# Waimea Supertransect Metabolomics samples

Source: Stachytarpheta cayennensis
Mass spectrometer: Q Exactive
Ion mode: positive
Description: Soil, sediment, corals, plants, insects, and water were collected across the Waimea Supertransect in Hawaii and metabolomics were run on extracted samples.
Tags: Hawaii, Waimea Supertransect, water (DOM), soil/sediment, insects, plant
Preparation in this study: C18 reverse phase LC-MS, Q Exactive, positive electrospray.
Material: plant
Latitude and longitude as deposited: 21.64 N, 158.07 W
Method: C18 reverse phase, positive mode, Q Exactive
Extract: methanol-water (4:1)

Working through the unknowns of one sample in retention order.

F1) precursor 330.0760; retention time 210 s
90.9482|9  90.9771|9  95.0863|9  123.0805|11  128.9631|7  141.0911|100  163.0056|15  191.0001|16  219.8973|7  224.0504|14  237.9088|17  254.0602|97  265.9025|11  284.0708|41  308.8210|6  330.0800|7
Neutral losses: CH2O2 to 284.0708. Ranked ion formulas (unconfirmed): C12H16N3O6S+ 0.21.

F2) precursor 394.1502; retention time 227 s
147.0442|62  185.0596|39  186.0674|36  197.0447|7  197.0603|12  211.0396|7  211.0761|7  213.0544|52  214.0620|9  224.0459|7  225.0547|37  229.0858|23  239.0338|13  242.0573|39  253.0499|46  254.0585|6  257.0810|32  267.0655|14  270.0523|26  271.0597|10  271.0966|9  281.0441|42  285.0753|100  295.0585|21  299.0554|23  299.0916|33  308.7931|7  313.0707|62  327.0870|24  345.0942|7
Best ion formula, uncertain: C19H24NO8+.
Peaks: 147.0442 C9H7O2+; 185.0596 C12H9O2+; 186.0674 C12H10O2+•; 197.0447 C9H9O5+ (loss of C10H15NO3); 197.0603 C13H9O2+ (loss of C6H15NO6); 211.0396 C13H7O3+ (loss of C6H17NO5); 211.0761 C14H11O2+ (loss of C5H13NO6); 213.0544 C13H9O3+ (loss of C6H15NO5); 229.0858 C14H13O3+ (loss of C5H11NO5); 242.0573 C14H10O4+•; 257.0810 C15H13O4+ (loss of C4H11NO4); 267.0655 C16H11O4+ (loss of C3H13NO4); 271.0966 C16H15O4+ (loss of C3H9NO4); 281.0441 C16H9O5+ (loss of C3H15NO3); 299.0554 C16H11O6+ (loss of C3H13NO2); 299.0916 C17H15O5+ (loss of C2H9NO3); 313.0707 C17H13O6+ (loss of C2H11NO2); 327.0870 C18H15O6+ (loss of CH9NO2)

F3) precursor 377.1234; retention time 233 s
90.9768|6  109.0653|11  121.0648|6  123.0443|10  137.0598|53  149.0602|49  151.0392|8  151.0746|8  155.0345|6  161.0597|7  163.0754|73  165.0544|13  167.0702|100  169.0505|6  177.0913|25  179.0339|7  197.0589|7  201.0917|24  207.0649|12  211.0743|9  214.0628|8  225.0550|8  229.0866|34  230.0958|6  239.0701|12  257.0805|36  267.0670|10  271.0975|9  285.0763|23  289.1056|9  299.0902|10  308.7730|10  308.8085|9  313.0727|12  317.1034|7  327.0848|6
Best ion formula, uncertain: C19H21O8+.
Peaks: 109.0653 C7H9O+; 121.0648 C8H9O+; 123.0443 C7H7O2+; 137.0598 C8H9O2+; 149.0602 C9H9O2+; 151.0392 C8H7O3+; 155.0345 C7H7O4+; 161.0597 C10H9O2+; 163.0754 C10H11O2+; 165.0544 C9H9O3+; 167.0702 C9H11O3+; 169.0505 C8H9O4+; 177.0913 C11H13O2+; 179.0339 C9H7O4+ (loss of C10H14O4); 201.0917 C13H13O2+ (loss of C6H8O6); 207.0649 C11H11O4+ (loss of C8H10O4); 225.0550 C14H9O3+ (loss of C5H12O5); 229.0866 C14H13O3+ (loss of C5H8O5); 239.0701 C15H11O3+ (loss of C4H10O5); 257.0805 C15H13O4+ (loss of C4H8O4); 271.0975 C16H15O4+ (loss of C3H6O4); 285.0763 C16H13O5+ (loss of C3H8O3); 317.1034 C17H17O6+ (loss of C2H4O2)

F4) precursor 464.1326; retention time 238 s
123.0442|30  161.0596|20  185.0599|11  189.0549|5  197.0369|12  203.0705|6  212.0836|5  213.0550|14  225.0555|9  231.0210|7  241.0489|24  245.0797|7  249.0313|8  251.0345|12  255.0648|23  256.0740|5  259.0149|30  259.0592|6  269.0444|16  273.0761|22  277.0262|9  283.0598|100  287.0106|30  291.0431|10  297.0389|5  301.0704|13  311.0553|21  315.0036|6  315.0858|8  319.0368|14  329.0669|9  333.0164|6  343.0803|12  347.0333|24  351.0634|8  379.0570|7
Unknown.

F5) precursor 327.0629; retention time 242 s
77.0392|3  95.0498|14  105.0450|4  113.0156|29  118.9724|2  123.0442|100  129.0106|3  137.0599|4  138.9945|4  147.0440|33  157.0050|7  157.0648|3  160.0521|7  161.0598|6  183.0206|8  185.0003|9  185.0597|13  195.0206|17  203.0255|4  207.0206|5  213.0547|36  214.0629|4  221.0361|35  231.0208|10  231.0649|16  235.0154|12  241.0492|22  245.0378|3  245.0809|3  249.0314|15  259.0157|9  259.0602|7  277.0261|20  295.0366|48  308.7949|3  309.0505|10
Best ion formula, uncertain: C15H16ClO6+.
Peaks: 95.0498 C6H7O+; 113.0156 C6H6Cl+; 123.0442 C7H7O2+; 137.0599 C8H9O2+ (loss of C7H7ClO4); 138.9945 C7H4ClO+ (loss of C8H12O5); 147.0440 C9H7O2+ (loss of C6H9ClO4); 157.0050 C7H6ClO2+ (loss of C8H10O4); 161.0598 C10H9O2+ (loss of C5H7ClO4); 183.0206 C9H8ClO2+ (loss of C6H8O4); 185.0003 C8H6ClO3+ (loss of C7H10O3); 185.0597 C12H9O2+ (loss of C3H7ClO4); 195.0206 C10H8ClO2+ (loss of C5H8O4); 203.0255 C12H8ClO+ (loss of C3H8O5); 207.0206 C11H8ClO2+ (loss of C4H8O4); 213.0547 C13H9O3+ (loss of C2H7ClO3); 221.0361 C12H10ClO2+ (loss of C3H6O4); 231.0208 C13H8ClO2+ (loss of C2H8O4); 231.0649 C13H11O4+ (loss of C2H5ClO2); 235.0154 C12H8ClO3+ (loss of C3H8O3); 241.0492 C14H9O4+ (loss of CH7ClO2); 249.0314 C13H10ClO3+ (loss of C2H6O3); 259.0157 C14H8ClO3+ (loss of CH8O3); 259.0602 C14H11O5+ (loss of CH5ClO); 277.0261 C14H10ClO4+ (loss of CH6O2); 295.0366 C14H12ClO5+ (loss of CH4O)

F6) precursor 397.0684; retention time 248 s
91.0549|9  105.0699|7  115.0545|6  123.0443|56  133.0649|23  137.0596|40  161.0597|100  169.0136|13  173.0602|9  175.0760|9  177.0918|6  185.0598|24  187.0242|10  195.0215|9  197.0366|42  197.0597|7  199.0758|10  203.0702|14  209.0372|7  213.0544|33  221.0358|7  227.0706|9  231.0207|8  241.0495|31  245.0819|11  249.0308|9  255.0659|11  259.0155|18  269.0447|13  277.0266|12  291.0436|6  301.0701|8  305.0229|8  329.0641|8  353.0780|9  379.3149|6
Ranked ion formulas (unconfirmed): C18H18ClO8+ 0.33; C17H18O9P+ 0.25; C22H14NaO6+ 0.13.

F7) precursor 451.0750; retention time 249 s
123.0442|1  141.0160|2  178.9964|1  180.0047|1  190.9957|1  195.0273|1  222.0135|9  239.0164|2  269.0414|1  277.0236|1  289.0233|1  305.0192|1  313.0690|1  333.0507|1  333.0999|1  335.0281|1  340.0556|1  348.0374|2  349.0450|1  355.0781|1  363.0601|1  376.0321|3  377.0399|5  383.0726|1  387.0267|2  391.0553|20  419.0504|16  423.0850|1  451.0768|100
Neutral losses: CH4O to 419.0504, C2H4O2 to 391.0553.

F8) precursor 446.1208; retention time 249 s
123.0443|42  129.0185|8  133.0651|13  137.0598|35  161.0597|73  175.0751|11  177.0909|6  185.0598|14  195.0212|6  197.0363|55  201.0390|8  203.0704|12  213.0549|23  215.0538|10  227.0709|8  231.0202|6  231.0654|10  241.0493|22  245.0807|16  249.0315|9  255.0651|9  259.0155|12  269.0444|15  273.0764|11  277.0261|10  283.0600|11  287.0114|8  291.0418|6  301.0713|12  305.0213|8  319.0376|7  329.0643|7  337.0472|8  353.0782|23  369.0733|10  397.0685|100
Not annotated.

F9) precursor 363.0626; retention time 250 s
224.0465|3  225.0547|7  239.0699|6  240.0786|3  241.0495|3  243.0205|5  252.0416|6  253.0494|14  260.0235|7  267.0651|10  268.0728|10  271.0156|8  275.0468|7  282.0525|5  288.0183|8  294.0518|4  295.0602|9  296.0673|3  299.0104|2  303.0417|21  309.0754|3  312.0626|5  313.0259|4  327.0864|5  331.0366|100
Ion C18H16ClO6+, likely [M+H]+ of C18H15ClO6; structure open.
Peaks: 225.0547 C14H9O3+ (loss of C4H7ClO3); 239.0699 C15H11O3+ (loss of C3H5ClO3); 243.0205 C14H8ClO2+ (loss of C4H8O4); 253.0494 C15H9O4+ (loss of C3H7ClO2); 267.0651 C16H11O4+ (loss of C2H5ClO2); 271.0156 C15H8ClO3+ (loss of C3H8O3); 275.0468 C15H12ClO3+ (loss of C3H4O3); 295.0602 C17H11O5+ (loss of CH5ClO); 303.0417 C16H12ClO4+ (loss of C2H4O2); 313.0259 C17H10ClO4+ (loss of CH6O2); 327.0864 C18H15O6+ (loss of HCl); 331.0366 C17H12ClO5+ (loss of CH4O)

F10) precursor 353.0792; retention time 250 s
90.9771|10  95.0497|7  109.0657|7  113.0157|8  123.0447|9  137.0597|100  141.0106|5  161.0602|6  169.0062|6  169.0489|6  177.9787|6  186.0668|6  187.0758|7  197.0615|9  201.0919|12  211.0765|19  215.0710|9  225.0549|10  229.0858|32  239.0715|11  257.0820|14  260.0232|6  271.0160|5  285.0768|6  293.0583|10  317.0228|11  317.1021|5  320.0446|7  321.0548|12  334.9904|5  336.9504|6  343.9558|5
Neutral losses: CH4O to 321.0548, C2H4O2 to 293.0583.

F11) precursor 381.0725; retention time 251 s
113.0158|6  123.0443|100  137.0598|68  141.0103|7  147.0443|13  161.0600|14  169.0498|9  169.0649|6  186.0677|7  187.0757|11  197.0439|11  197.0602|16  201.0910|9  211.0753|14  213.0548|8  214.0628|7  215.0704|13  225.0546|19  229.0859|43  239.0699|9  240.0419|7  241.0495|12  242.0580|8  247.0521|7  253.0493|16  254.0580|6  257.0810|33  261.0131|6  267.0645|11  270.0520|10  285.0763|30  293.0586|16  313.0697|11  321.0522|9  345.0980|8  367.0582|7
Best ion formula, uncertain: C18H18ClO7+. This ion alone may not settle the call.
Peaks: 113.0158 C6H6Cl+; 123.0443 C7H7O2+; 137.0598 C8H9O2+; 141.0103 C7H6ClO+; 147.0443 C9H7O2+; 161.0600 C10H9O2+; 169.0498 C8H9O4+; 169.0649 C12H9O+; 187.0757 C12H11O2+ (loss of C6H7ClO5); 197.0439 C9H9O5+ (loss of C9H9ClO2); 197.0602 C13H9O2+ (loss of C5H9ClO5); 201.0910 C13H13O2+ (loss of C5H5ClO5); 211.0753 C14H11O2+ (loss of C4H7ClO5); 213.0548 C13H9O3+ (loss of C5H9ClO4); 215.0704 C13H11O3+ (loss of C5H7ClO4); 225.0546 C14H9O3+ (loss of C4H9ClO4); 229.0859 C14H13O3+ (loss of C4H5ClO4); 239.0699 C15H11O3+ (loss of C3H7ClO4); 241.0495 C14H9O4+ (loss of C4H9ClO3); 247.0521 C14H12ClO2+ (loss of C4H6O5); 253.0493 C15H9O4+ (loss of C3H9ClO3); 257.0810 C15H13O4+ (loss of C3H5ClO3); 270.0520 C15H10O5+•; 285.0763 C16H13O5+ (loss of C2H5ClO2); 293.0586 C15H14ClO4+ (loss of C3H4O3); 321.0522 C16H14ClO5+ (loss of C2H4O2); 345.0980 C18H17O7+ (loss of HCl); 367.0582 C17H16ClO7+ (loss of CH2)

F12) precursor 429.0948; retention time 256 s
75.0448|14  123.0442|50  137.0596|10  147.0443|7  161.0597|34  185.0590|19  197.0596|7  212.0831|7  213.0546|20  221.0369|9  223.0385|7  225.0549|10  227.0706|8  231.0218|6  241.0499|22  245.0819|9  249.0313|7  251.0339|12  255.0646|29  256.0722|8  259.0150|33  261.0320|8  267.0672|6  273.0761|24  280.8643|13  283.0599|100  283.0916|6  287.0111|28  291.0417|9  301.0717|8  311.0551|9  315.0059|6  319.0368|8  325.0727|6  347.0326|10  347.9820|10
Best ion formula, uncertain: C19H22ClO9+.
Peaks: 75.0448 C3H7O2+; 123.0442 C7H7O2+; 137.0596 C8H9O2+; 147.0443 C9H7O2+; 161.0597 C10H9O2+; 197.0596 C13H9O2+; 213.0546 C13H9O3+; 221.0369 C12H10ClO2+; 225.0549 C14H9O3+; 227.0706 C14H11O3+; 231.0218 C13H8ClO2+ (loss of C6H14O7); 245.0819 C14H13O4+ (loss of C5H9ClO5); 249.0313 C13H10ClO3+ (loss of C6H12O6); 261.0320 C14H10ClO3+ (loss of C5H12O6); 273.0761 C15H13O5+ (loss of C4H9ClO4); 283.0599 C16H11O5+ (loss of C3H11ClO4); 291.0417 C15H12ClO4+ (loss of C4H10O5); 301.0717 C16H13O6+ (loss of C3H9ClO3); 311.0551 C17H11O6+ (loss of C2H11ClO3); 315.0059 C16H8ClO5+ (loss of C3H14O4); 319.0368 C16H12ClO5+ (loss of C3H10O4); 347.0326 C17H12ClO6+ (loss of C2H10O3)

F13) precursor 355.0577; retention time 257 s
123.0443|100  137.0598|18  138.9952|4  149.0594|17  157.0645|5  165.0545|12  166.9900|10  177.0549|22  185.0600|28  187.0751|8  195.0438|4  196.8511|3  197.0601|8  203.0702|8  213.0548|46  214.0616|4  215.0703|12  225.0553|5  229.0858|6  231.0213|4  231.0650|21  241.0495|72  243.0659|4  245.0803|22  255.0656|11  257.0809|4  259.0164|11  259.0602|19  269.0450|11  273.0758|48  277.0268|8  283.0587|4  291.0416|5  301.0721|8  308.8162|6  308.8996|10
Ranked ion formulas (unconfirmed): C16H16ClO7+ 0.24; C15H16O8P+ 0.20.

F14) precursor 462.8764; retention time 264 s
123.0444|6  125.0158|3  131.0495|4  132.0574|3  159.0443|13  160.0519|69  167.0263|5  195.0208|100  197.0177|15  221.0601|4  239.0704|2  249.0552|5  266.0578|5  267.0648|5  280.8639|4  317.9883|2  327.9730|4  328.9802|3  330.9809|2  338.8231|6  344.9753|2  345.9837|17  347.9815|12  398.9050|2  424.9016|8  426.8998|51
Neutral losses: HCl to 426.8998.

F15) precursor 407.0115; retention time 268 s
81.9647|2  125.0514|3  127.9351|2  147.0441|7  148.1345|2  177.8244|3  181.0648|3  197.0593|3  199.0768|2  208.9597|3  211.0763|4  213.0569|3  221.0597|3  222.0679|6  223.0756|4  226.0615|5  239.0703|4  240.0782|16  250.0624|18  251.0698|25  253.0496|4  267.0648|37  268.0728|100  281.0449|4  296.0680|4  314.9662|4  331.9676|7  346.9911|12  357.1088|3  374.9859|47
Neutral losses: CH4O to 374.9859, C2H4O2 to 346.9911.

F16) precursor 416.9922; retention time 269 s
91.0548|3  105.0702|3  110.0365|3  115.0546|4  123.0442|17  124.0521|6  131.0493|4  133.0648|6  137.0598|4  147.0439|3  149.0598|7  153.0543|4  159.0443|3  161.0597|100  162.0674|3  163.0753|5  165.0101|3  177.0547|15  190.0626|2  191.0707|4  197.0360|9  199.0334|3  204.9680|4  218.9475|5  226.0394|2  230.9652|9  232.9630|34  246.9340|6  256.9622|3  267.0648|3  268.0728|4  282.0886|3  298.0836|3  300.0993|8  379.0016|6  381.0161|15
Neutral losses: HCl to 381.0161.
